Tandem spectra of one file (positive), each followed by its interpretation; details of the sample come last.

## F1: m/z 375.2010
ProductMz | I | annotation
67.055 | 1373 | C5H7+
71.086 | 10000 | C5H11+
81.070 | 2119 | C6H9+
83.086 | 1215 | C6H11+
93.070 | 1449 | C7H9+
95.085 | 1785 | C7H11+
97.011 | 1564 | 
97.101 | 1165 | C7H13+
99.080 | 9092 | C6H11O+
119.085 | 1117 | C9H11+
125.096 | 1611 | C8H13O+
133.101 | 1268 | C10H13+
151.112 | 3564 | C10H15O+
161.132 | 2195 | C12H17+
163.112 | 1426 | C11H15O+
179.143 | 2109 | C12H19O+
189.112 | 1722 | C9H17O4+
277.216 | 3008 | 
What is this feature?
Ion formula probably C18H31O8+. RT = 443 s

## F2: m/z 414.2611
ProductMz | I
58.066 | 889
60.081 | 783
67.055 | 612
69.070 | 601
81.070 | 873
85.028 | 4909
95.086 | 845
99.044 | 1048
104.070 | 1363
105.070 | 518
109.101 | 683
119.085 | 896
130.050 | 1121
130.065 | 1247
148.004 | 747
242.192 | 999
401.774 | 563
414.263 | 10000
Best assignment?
By mass alone: 130.065 C9H8N+, 130.050 C5H8NO3+, 119.085 C9H11+, 109.101 C8H13+, 104.070 C4H10NO2+, 99.044 C5H7O2+, 95.086 C7H11+, 85.028 C4H5O2+, 81.070 C6H9+, 69.070 C5H9+, 67.055 C5H7+, 60.081 C3H10N+, 58.066 C3H8N+. Formula candidates: C18H41NO7P+ (score 0.14, explains 79%). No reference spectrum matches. RT = 443 s

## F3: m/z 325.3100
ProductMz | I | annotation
55.055 | 2623 | C4H7+
57.070 | 3506 | C4H9+
67.055 | 5857 | C5H7+
69.070 | 4743 | C5H9+
71.086 | 5653 | C5H11+
81.070 | 10000 | C6H9+
83.086 | 4408 | C6H11+
93.070 | 3193 | C7H9+
95.085 | 9684 | C7H11+
97.101 | 3279 | C7H13+
99.080 | 2111 | C6H11O+
107.085 | 2885 | C8H11+
109.101 | 7072 | C8H13+
121.101 | 2843 | C9H13+
123.117 | 2714 | C9H15+
135.117 | 2080 | C10H15+
307.171 | 2115 | 
325.310 | 7661 | precursor
What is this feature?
Likely the lipid FA 21:1 (C21H40O2, [M+H]+). RT = 445 s

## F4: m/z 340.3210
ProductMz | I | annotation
57.070 | 857 | C4H9+
60.081 | 10000 | C3H10N+
67.055 | 1034 | C5H7+
69.070 | 804 | C5H9+
71.086 | 747 | C5H11+
81.070 | 1498 | C6H9+
83.086 | 665 | C6H11+
93.070 | 723 | C7H9+
95.086 | 1000 | C7H11+
107.086 | 645 | C8H11+
109.101 | 827 | C8H13+
135.117 | 833 | C10H15+
137.096 | 910 | C9H13O+
157.068 | 739 | 
169.068 | 1382 | 
185.045 | 952 | 
307.172 | 1189 | 
340.321 | 4426 | precursor
Identity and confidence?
Ion formula probably C21H42NO2+. RT = 446 s

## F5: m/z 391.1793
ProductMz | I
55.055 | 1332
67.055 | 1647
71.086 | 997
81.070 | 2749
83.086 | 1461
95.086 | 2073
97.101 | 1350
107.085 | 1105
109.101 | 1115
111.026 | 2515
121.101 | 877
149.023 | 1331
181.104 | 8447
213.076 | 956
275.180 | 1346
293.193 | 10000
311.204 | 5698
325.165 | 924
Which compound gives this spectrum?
By mass alone: 121.101 C9H13+, 109.101 C8H13+, 107.085 C8H11+, 97.101 C7H13+, 95.086 C7H11+, 83.086 C6H11+, 81.070 C6H9+, 71.086 C5H11+, 67.055 C5H7+, 55.055 C4H7+. Formula: undetermined. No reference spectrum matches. RT = 446 s

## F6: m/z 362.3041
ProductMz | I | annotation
67.055 | 391 | 
71.086 | 6040 | C5H11+
81.070 | 454 | C6H9+
88.112 | 7314 | C5H14N+
93.070 | 452 | C7H9+
99.080 | 1996 | C6H11O+
107.086 | 611 | C8H11+
109.101 | 370 | 
124.112 | 750 | C8H14N+
136.112 | 1616 | C9H14N+
152.107 | 620 | C9H14NO+
170.118 | 3938 | C9H16NO2+
192.138 | 753 | C12H18NO+
240.196 | 2043 | C14H26NO2+
248.201 | 10000 | C16H26NO+
266.211 | 2732 | C16H28NO2+ (loss of C7H12)
277.216 | 380 | 
346.274 | 1309 | C22H36NO2+ (loss of CH4)
Best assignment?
Ion formula probably C23H40NO2+. A better scan would help confirm this. RT = 446 s

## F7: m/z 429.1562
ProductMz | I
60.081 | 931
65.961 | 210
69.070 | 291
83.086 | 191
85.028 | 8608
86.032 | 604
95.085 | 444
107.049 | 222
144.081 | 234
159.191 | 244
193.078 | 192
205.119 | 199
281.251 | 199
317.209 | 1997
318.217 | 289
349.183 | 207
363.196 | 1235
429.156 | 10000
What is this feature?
By mass alone: 95.085 C7H11+, 85.028 C4H5O2+, 60.081 C3H10N+. Formula: undetermined. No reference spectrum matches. RT = 448 s

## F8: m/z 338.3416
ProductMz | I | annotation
55.055 | 324 | C4H7+
57.070 | 5322 | C4H9+
69.070 | 947 | C5H9+
71.086 | 797 | C5H11+
74.097 | 6411 | C4H12N+
81.070 | 430 | C6H9+
83.086 | 756 | C6H11+
85.101 | 492 | C6H13+
95.086 | 424 | C7H11+
97.101 | 779 | C7H13+
100.076 | 334 | C5H10NO+
111.117 | 324 | C8H15+
142.123 | 698 | C8H16NO+
156.138 | 842 | C9H18NO+
170.154 | 740 | C10H20NO+
184.170 | 490 | C11H22NO+
198.185 | 385 | C12H24NO+
338.342 | 10000 | precursor
Which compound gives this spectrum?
Likely formula C22H43NO ([M+H]+, ion C22H44NO+). RT = 448 s

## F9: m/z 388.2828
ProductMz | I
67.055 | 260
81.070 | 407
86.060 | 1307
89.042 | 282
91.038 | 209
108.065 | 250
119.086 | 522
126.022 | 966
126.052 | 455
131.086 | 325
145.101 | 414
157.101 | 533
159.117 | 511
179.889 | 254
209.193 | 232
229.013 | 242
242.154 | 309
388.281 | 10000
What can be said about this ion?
By mass alone: 157.101 C12H13+, 145.101 C11H13+, 131.086 C10H11+, 119.086 C9H11+, 86.060 C4H8NO+, 81.070 C6H9+, 67.055 C5H7+. Formula: undetermined. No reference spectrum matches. RT = 450 s

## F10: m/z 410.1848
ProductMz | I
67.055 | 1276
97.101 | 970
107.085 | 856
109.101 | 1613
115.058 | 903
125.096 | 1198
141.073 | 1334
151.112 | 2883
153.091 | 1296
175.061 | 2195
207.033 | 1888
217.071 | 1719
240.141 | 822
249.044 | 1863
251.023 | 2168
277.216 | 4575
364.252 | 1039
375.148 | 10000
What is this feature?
Neutral losses: H2O + NH3 to 375.148. By mass alone: 153.091 C9H13O2+, 151.112 C10H15O+, 125.096 C8H13O+, 109.101 C8H13+, 107.085 C8H11+, 97.101 C7H13+, 67.055 C5H7+. Formula: undetermined. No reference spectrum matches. RT = 450 s

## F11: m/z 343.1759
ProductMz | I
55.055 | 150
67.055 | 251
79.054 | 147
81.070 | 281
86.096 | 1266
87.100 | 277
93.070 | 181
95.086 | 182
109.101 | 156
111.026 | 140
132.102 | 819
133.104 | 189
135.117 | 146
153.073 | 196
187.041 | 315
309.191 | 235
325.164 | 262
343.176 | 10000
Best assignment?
Formula candidates: C18H23N4O3+ (score 0.50, explains 55%). If right, neutral C18H22N4O3, [M+H]+. Under C18H23N4O3+: main product ions: 135.117 C10H15+, 132.102 C6H14NO2+, 109.101 C8H13+, 95.086 C7H11+, 93.070 C7H9+, 86.096 C5H12N+, 81.070 C6H9+, 79.054 C6H7+, 67.055 C5H7+, 55.055 C4H7+. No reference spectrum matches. RT = 452 s

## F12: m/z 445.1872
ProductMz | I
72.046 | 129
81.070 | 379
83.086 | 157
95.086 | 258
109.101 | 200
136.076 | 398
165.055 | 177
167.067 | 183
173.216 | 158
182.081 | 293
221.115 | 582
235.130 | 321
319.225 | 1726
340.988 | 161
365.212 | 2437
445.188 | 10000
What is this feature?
By mass alone: 136.076 C8H10NO+, 109.101 C8H13+, 95.086 C7H11+, 83.086 C6H11+, 81.070 C6H9+. Formula: undetermined. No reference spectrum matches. RT = 453 s

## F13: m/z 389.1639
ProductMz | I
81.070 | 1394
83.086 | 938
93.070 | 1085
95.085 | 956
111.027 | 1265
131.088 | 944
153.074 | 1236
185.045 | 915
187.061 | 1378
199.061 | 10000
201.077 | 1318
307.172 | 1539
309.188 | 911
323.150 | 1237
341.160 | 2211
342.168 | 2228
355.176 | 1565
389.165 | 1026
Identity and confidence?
Neutral losses: H2S to 355.176, CH4S to 341.160. Formula candidates: C19H25N4O3S+ (score 0.56, explains 79%). If right, neutral C19H24N4O3S, [M+H]+. Under C19H25N4O3S+: main product ions: 355.176 C19H23N4O3+, 341.160 C18H21N4O3+, 323.150 C18H19N4O2+, 201.077 C10H9N4O+, 199.061 C10H7N4O+, 187.061 C9H7N4O+, 185.045 C9H5N4O+, 153.074 C9H13S+, 131.088 C7H15S+, 111.027 C6H7S+, 95.085 C7H11+, 93.070 C7H9+, 83.086 C6H11+, 81.070 C6H9+. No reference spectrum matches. RT = 455 s

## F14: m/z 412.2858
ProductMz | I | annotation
56.050 | 2068 | C3H6N+
61.011 | 465 | C2H5S+
67.055 | 583 | C5H7+
71.086 | 2461 | C5H11+
81.070 | 968 | C6H9+
95.086 | 728 | C7H11+
99.080 | 1289 | C6H11O+
104.053 | 6045 | C4H10NS+
105.070 | 2502 | C8H9+
133.032 | 3647 | C5H9O2S+
150.058 | 10000 | C5H12NO2S+
184.112 | 867 | C13H14N+
296.201 | 5830 | 
314.212 | 1735 | 
318.280 | 465 | C21H36NO+ (loss of C2H6O2S)
364.285 | 1769 | C22H38NO3+ (loss of CH4S)
394.274 | 726 | 
412.283 | 2192 | precursor
Identity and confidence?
A weak lead: FA 18:2 amide of methionine, C23H41NO3S, [M+H]+. RT = 455 s

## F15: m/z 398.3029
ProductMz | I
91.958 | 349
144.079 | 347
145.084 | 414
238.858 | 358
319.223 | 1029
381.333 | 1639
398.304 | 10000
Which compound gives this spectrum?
The ion is C24H41NNaO2+. This ion alone may not settle the call. RT = 456 s

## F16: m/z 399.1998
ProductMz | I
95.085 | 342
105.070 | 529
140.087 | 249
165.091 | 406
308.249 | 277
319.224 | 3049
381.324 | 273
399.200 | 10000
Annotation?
By mass alone: 165.091 C10H13O2+, 105.070 C8H9+, 95.085 C7H11+. Formula: undetermined. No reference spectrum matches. RT = 457 s

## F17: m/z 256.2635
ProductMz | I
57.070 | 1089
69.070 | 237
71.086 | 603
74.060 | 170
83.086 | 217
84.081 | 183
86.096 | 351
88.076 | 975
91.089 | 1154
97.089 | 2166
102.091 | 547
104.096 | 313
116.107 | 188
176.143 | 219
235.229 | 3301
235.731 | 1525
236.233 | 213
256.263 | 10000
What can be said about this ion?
Likely formula C16H33NO ([M+H]+, ion C16H34NO+). RT = 458 s

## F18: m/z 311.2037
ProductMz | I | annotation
55.055 | 3184 | C4H7+
57.070 | 3245 | C4H9+
67.055 | 2842 | C5H7+
69.070 | 4309 | C5H9+
71.086 | 3367 | C5H11+
81.070 | 4353 | C6H9+
83.086 | 4817 | C6H11+
93.070 | 2688 | C7H9+
95.085 | 4976 | C7H11+
97.101 | 3037 | C7H13+
107.086 | 2231 | C8H11+
109.101 | 4558 | C8H13+
111.026 | 7588 | C6H7S+
121.101 | 2573 | C9H13+
137.042 | 10000 | C8H9S+
181.105 | 9521 | C11H17S+
293.190 | 8784 | 
311.204 | 7007 | precursor
Which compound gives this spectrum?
Ion formula probably C18H31O2S+. RT = 458 s

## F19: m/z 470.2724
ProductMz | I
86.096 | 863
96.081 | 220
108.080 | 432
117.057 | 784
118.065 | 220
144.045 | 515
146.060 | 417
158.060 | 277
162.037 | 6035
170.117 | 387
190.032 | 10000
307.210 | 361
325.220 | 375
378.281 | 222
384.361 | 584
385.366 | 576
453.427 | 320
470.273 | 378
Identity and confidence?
Formula candidates: C28H40NO3S+ (score 0.77, explains 85%). If right, neutral C28H39NO3S, [M+H]+. Under C28H40NO3S+: fragments: 190.032 C10H8NOS+, 162.037 C9H8NS+, 146.060 C9H8NO+, 144.045 C9H6NO+, 108.080 C7H10N+, 86.096 C5H12N+. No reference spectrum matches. RT = 459 s

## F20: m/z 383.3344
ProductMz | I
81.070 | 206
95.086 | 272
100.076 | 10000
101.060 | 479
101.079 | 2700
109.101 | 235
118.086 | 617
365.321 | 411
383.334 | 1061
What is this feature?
By mass alone: 118.086 C5H12NO2+, 100.076 C5H10NO+. Formula: undetermined. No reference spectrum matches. RT = 459 s

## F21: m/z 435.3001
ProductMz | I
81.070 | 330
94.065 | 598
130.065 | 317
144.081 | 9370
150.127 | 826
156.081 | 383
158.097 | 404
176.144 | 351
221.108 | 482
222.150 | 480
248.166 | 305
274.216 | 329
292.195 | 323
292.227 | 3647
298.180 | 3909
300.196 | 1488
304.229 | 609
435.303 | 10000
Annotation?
Formula candidates: C28H39N2O2+ (score 0.71, explains 72%). If right, neutral C28H38N2O2, [M+H]+. Under C28H39N2O2+: fragments: 300.196 C19H26NO2+, 298.180 C19H24NO2+, 292.227 C18H30NO2+, 222.150 C13H20NO2+, 221.108 C15H13N2+, 158.097 C11H12N+, 156.081 C11H10N+, 150.127 C10H16N+, 144.081 C10H10N+, 94.065 C6H8N+. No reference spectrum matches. RT = 460 s

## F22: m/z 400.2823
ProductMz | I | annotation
67.055 | 326 | 
69.070 | 268 | 
81.070 | 410 | C6H9+
85.029 | 475 | C4H5O2+
93.070 | 288 | 
95.086 | 533 | C7H11+
109.101 | 217 | 
121.065 | 10000 | C8H9O+
136.076 | 201 | 
138.091 | 2673 | C8H12NO+
400.282 | 2986 | precursor
Identity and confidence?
Ion formula probably C23H39NNaO3+. This ion alone may not settle the call. RT = 460 s

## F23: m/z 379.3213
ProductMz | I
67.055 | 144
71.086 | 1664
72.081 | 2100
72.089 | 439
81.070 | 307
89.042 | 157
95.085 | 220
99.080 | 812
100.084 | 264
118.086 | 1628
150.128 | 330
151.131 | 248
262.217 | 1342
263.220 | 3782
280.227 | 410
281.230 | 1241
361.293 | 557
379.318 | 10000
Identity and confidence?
By mass alone: 150.128 C10H16N+, 118.086 C5H12NO2+, 99.080 C6H11O+, 95.085 C7H11+, 81.070 C6H9+, 72.081 C4H10N+, 71.086 C5H11+. Formula: undetermined. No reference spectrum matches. RT = 461 s

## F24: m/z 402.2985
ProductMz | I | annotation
69.070 | 234 | 
81.070 | 268 | 
83.086 | 233 | 
120.081 | 10000 | C8H10N+
140.068 | 286 | 
149.060 | 207 | 
166.086 | 7661 | C9H12NO2+
402.298 | 9150 | precursor
What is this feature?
A weak lead: FA 16:1 amide of phenylalanine, C25H39NO3, [M+H]+. RT = 463 s

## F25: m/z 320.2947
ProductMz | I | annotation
58.066 | 585 | C3H8N+
60.081 | 10000 | C3H10N+
67.055 | 1685 | C5H7+
81.070 | 3167 | C6H9+
95.086 | 3066 | C7H11+
109.101 | 1895 | C8H13+
121.101 | 586 | C9H13+
123.117 | 1140 | C9H15+
128.107 | 687 | C7H14NO+
142.123 | 942 | C8H16NO+
156.138 | 995 | C9H18NO+
170.154 | 795 | C10H20NO+
184.169 | 721 | C11H22NO+
198.185 | 1041 | C12H24NO+
212.201 | 719 | C13H26NO+
243.210 | 681 | C18H27+ (loss of C3H11NO)
261.222 | 729 | C18H29O+ (loss of C3H9N)
320.295 | 5190 | precursor
Best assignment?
Tentatively N-propyloctadeca-9,12,15-trienamide, CCC=CCC=CCC=CCCCCCCCC(=O)NCCC or a related isomer (C21H37NO, [M+H]+). RT = 463 s.
Possible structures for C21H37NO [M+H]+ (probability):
- N-propan-2-yloctadeca-9,12,15-trienamide, CCC=CCC=CCC=CCCCCCCCC(=O)NC(C)C: 0.30
- N-propyloctadeca-9,12,15-trienamide, CCC=CCC=CCC=CCCCCCCCC(=O)NCCC: 0.30
- other: 0.40

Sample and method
Source given for the study: environmental samples
Acquired on: Q Exactive
Sample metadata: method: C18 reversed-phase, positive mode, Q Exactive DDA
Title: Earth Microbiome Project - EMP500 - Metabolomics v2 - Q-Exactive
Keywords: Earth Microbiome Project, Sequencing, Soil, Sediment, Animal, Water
